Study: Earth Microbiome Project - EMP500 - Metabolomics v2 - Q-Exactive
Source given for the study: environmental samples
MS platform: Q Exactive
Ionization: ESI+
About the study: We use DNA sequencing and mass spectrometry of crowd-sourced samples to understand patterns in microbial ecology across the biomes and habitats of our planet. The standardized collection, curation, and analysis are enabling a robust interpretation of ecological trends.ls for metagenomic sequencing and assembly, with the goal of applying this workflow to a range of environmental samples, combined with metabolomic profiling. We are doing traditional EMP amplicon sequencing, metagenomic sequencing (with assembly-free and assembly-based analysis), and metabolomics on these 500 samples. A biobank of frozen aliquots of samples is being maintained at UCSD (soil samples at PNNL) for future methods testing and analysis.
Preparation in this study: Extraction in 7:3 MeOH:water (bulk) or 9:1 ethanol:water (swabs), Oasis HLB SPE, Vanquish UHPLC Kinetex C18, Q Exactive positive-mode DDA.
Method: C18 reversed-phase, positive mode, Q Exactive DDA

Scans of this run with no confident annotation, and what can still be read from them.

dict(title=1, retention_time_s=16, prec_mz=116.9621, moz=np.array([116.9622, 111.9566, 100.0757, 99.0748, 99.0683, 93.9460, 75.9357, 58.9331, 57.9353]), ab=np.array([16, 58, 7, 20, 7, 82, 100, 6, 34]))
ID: Likely inorganic or metal-containing ion. Confidence 0.80.

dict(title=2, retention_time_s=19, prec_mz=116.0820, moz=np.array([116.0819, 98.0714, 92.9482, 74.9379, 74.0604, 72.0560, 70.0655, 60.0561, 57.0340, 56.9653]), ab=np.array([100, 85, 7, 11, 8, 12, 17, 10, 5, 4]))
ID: Likely formula C4H9N3O ([M+H]+, ion C4H10N3O+). Confidence 0.84.
Structure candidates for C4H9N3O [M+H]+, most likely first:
2-amino-1,4,5,6-tetrahydropyrimidin-6-ol, NC1=NCCC(O)N1, p=28%
something else, p=72%
Assigned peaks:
57.0340: C3H5O+
74.0604: C3H8NO+
98.0714: C4H8N3+
116.0819: C4H10N3O+ precursor

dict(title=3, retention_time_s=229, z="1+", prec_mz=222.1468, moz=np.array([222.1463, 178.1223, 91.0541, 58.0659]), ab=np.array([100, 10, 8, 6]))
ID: Composition C11H21NNaO2+; not identified further. This ion alone may not settle the call. Confidence 0.93.
Assigned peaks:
58.0659: C3H8N+
91.0541: C7H7+
222.1463: C11H21NNaO2+ precursor

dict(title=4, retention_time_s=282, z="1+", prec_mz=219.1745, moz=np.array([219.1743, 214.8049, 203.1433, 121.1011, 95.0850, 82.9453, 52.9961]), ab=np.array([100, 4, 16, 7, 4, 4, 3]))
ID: Likely formula C15H22O ([M+H]+, ion C15H23O+). Confidence 0.79.
Structure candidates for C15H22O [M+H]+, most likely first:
Turmerone, CC(C)=CC(=O)CC(C)C1=CCC(C)=CC1, p=44%
1,4,4,11-tetramethyltricyclo[5.2.2.02,6]undec-10-en-8-one, CC1=CC2(C)CC(=O)C1C1CC(C)(C)CC12, p=4%
something else, p=52%
Assigned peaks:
95.0850: C7H11+
121.1011: C9H13+
203.1433: C14H19O+
219.1743: C15H23O+ precursor

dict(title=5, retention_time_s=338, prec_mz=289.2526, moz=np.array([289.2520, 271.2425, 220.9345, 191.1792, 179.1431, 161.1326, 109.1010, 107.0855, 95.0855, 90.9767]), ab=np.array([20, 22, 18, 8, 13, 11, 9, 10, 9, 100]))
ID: Composition C20H33O+; not identified further. Some main peaks are unassigned, so the spectrum may be mixed.

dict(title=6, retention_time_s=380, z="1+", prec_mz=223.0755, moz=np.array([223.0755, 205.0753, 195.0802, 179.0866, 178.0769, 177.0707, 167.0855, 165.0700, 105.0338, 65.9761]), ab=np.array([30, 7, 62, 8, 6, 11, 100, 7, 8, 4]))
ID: Likely formula C15H10O2 ([M+H]+, ion C15H11O2+). Confidence 0.72.
Structure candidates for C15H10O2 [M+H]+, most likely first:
benzalcoumaranone, O=C1Oc2ccccc2C1=Cc1ccccc1, p=26%
3-(phenylmethylene)-1-isobenzofuranone, O=C1OC(=Cc2ccccc2)c2ccccc21, p=7%
3-Phenylcoumarin, O=c1oc2ccccc2cc1-c1ccccc1, p=6%
4-phenylisochromen-1-one, O=c1occ(-c2ccccc2)c2ccccc12, p=3%
something else, p=58%
Assigned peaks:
105.0338: C7H5O+
165.0700: C13H9+
167.0855: C13H11+
177.0707: C14H9+
195.0802: C14H11O+
223.0755: C15H11O2+ precursor

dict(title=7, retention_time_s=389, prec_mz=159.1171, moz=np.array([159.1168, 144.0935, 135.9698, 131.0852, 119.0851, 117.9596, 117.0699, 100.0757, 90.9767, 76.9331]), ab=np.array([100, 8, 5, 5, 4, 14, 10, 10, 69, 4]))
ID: Composition C12H15+; not identified further. This scan alone may not settle the call.

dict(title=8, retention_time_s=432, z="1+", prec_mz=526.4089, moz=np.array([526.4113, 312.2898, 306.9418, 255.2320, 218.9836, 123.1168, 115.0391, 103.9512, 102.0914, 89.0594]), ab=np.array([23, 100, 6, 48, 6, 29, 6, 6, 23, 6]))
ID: Small ions: 123.1168 C9H15+, 115.0391 C5H7O3+, 102.0914 C5H12NO+, 89.0594 C4H9O2+. Ranked ion formulas (unconfirmed): C30H56NO6+ (score 0.38, explains 70%). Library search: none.

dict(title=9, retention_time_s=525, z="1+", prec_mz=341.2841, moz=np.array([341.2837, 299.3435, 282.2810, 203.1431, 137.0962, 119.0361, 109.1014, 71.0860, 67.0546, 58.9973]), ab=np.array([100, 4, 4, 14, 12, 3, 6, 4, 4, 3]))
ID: Best ion formula, uncertain: C24H37O+. This ion alone may not settle the call. Confidence 0.81.
Assigned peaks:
67.0546: C5H7+
71.0860: C5H11+
109.1014: C8H13+
137.0962: C9H13O+
203.1431: C14H19O+
341.2837: C24H37O+ precursor
